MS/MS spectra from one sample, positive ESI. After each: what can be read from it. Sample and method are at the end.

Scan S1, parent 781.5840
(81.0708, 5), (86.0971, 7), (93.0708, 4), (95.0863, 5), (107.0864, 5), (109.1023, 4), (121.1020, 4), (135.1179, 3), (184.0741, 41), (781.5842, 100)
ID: Low-mass fragments fit 109.1023 C8H13+, 107.0864 C8H11+, 95.0863 C7H11+, 93.0708 C7H9+, 86.0971 C5H12N+, 81.0708 C6H9+. Retention time: 490 s.

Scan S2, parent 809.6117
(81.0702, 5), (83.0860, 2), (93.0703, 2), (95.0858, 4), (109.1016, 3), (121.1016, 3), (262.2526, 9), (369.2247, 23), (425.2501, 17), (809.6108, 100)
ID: Low-mass fragments fit 109.1016 C8H13+, 95.0858 C7H11+, 93.0703 C7H9+, 83.0860 C6H11+, 81.0702 C6H9+. Retention time: 497 s.

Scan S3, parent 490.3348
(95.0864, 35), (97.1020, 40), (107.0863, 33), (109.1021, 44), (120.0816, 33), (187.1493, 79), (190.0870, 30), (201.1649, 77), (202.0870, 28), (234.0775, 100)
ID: Low-mass fragments fit 120.0816 C8H10N+, 109.1021 C8H13+, 107.0863 C8H11+, 97.1020 C7H13+, 95.0864 C7H11+. Retention time: 505 s.

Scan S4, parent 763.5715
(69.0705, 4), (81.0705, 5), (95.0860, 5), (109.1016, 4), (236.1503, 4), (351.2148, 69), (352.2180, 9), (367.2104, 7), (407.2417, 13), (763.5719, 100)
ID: Low-mass fragments fit 109.1016 C8H13+, 95.0860 C7H11+, 81.0705 C6H9+, 69.0705 C5H9+. Retention time: 498 s.

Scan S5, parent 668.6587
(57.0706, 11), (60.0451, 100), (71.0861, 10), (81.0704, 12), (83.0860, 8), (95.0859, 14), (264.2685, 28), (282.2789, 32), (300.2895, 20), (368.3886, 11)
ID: Low-mass fragments fit 95.0859 C7H11+, 83.0860 C6H11+, 81.0704 C6H9+, 71.0861 C5H11+, 60.0451 C2H6NO+, 57.0706 C4H9+. Retention time: 497 s.

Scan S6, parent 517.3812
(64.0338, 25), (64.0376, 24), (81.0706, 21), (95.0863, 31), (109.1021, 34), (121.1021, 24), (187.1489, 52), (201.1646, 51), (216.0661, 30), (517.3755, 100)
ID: Low-mass fragments fit 109.1021 C8H13+, 95.0863 C7H11+, 81.0706 C6H9+. Retention time: 494 s.

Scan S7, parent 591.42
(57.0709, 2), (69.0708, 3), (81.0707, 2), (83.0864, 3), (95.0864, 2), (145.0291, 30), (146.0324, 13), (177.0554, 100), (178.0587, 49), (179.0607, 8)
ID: Ion formula probably C35H57O7+. What was isolated is the M+2 isotope of that ion. Retention time: 489 s.

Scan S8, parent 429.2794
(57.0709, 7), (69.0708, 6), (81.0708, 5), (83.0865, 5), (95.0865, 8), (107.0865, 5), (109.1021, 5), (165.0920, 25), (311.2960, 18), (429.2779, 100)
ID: Low-mass fragments fit 165.0920 C10H13O2+, 109.1021 C8H13+, 107.0865 C8H11+, 95.0865 C7H11+, 83.0865 C6H11+, 81.0708 C6H9+, 69.0708 C5H9+, 57.0709 C4H9+. Retention time: 508 s.

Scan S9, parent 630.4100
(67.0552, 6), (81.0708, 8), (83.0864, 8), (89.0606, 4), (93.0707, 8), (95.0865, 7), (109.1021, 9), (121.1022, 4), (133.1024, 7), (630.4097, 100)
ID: Ion formula probably C37H57O8+. What was isolated is the M+1 isotope of that ion. Retention time: 491 s.

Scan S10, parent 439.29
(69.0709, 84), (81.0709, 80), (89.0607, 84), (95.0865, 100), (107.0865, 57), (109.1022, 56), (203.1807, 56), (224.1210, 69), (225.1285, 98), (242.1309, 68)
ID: Low-mass fragments fit 109.1022 C8H13+, 107.0865 C8H11+, 95.0865 C7H11+, 89.0607 C4H9O2+, 81.0709 C6H9+, 69.0709 C5H9+. Retention time: 507 s.

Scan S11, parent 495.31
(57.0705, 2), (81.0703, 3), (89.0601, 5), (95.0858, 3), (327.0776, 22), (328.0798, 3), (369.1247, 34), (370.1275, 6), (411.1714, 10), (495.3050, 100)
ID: Low-mass fragments fit 95.0858 C7H11+, 89.0601 C4H9O2+, 81.0703 C6H9+, 57.0705 C4H9+. Retention time: 497 s.

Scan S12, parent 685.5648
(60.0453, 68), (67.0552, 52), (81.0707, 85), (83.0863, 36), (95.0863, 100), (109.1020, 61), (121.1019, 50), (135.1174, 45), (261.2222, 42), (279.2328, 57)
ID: Low-mass fragments fit 109.1020 C8H13+, 95.0863 C7H11+, 83.0863 C6H11+, 81.0707 C6H9+, 67.0552 C5H7+, 60.0453 C2H6NO+. Retention time: 502 s.

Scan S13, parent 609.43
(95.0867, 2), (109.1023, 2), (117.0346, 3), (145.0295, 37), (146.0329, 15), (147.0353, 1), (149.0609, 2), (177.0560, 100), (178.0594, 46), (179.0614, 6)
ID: Ion formula probably C35H59O8+. What was isolated is the M+2 isotope of that ion. Retention time: 488 s.

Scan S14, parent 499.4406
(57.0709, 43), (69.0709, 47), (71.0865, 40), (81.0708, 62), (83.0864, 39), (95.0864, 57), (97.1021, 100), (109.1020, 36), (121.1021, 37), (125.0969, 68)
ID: Low-mass fragments fit 125.0969 C8H13O+, 109.1020 C8H13+, 97.1021 C7H13+, 95.0864 C7H11+, 83.0864 C6H11+, 81.0708 C6H9+, 71.0865 C5H11+, 69.0709 C5H9+, 57.0709 C4H9+. Retention time: 505 s.

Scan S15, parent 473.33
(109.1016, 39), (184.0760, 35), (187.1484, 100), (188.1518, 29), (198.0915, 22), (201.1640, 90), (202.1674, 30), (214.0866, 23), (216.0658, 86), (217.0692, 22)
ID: Low-mass fragments fit 109.1016 C8H13+. Retention time: 493 s.

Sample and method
Organism or sample type: Euphorbiaceae
Acquired on: Q-Exactive Plus
Preparation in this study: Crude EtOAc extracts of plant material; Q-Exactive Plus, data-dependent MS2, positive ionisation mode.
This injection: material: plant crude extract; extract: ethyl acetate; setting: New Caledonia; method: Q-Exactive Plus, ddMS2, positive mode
Study: New Caledonian Euphorbiaceae part1
